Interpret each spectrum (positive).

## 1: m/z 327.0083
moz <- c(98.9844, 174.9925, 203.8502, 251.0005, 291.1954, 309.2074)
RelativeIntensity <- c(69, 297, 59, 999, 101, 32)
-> Ion C9H19Cl3O4P+, likely [M+H]+ of C9H18Cl3O4P; structure open. Eluted at 13.5 min.

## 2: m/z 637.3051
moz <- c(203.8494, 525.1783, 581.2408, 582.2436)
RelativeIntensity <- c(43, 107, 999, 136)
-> Neutral losses: C4H8 to 581.2408. Tentative formulas, best first: C27H50NaO15+, score 0.57; C33H49O10S+, score 0.10. The first would be C27H50O15 as [M+Na]+. If C27H50NaO15+: main product ions: 581.2408 C23H42NaO15+, 525.1783 C19H34NaO15+. Eluted at 29.9 min.

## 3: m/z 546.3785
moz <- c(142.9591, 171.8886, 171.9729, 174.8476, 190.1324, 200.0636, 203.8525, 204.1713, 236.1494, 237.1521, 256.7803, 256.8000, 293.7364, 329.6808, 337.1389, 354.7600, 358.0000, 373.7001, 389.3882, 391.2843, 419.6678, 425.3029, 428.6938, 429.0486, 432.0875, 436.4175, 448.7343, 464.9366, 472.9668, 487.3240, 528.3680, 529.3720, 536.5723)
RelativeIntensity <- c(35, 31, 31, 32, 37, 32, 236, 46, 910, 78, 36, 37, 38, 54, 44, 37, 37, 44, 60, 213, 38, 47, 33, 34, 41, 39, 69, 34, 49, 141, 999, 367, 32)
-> Neutral losses: H2O to 528.3680. Likely the lipid LDGTS 22:6 (C32H51NO6, [M+H]+). Confidence 0.75. Eluted at 22.4 min.

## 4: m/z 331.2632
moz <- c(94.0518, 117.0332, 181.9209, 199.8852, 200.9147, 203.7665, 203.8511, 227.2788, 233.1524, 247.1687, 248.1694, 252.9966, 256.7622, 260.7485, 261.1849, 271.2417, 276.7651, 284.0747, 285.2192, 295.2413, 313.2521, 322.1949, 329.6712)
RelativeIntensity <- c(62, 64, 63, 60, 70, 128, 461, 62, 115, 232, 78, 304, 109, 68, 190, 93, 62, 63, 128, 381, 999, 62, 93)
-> Neutral losses: H2O to 313.2521, 2 H2O to 295.2413. Ion C22H35O2+, likely [M+H]+ of C22H34O2; structure open. Confidence 0.89. Eluted at 31.4 min.
Structure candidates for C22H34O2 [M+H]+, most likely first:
CC12CCC(O)CC1CCC1C2CCC23C(=O)CCCC2CCC13: 35%
CC12CCC(O)CC1CCC1C2CCC23CC(=O)CCC2CCC13: 22%
CC12CCC(O)CC1CCC1C2CCC23CCCC(=O)C2CCC13: 13%
CC12CCC(O)CC1CCC1C2CCC23CCC(=O)CC2CCC13: 13%
none of these: 17%

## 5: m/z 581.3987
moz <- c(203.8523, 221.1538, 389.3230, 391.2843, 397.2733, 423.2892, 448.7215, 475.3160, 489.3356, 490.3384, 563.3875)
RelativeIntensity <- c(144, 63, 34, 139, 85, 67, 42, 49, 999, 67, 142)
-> Neutral losses: H2O to 563.3875. Tentative formulas, best first: C32H57N2O5S+, score 0.16. Eluted at 24.0 min.

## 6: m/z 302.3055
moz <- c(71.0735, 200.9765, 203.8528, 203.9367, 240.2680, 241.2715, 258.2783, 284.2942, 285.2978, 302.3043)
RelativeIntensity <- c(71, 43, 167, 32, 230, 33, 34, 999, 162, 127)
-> Neutral losses: H2O to 284.2942. Ion formula C18H40NO2+; adduct and structure open. A better scan would help confirm this. Confidence 0.98. Eluted at 20.3 min.

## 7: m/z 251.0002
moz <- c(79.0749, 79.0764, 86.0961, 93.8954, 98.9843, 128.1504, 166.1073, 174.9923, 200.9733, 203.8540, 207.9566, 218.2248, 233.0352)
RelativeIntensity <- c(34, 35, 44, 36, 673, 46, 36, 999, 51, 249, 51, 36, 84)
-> Best ion formula, uncertain: C6H14Cl2O4P+. Eluted at 22.5 min.

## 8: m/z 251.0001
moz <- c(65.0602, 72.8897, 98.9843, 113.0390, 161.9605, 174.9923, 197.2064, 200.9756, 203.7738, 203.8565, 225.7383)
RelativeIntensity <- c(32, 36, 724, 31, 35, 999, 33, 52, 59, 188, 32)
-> Tentative formulas, best first: C5H8N4O4PS+, score 0.13. Eluted at 13.3 min.

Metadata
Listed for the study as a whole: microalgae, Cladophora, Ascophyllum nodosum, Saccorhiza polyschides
MS platform: LTQ Orbitrap
Sample metadata: strain: CCAP 940-1C; material: microalgal culture extract; extract: ethyl acetate
Study: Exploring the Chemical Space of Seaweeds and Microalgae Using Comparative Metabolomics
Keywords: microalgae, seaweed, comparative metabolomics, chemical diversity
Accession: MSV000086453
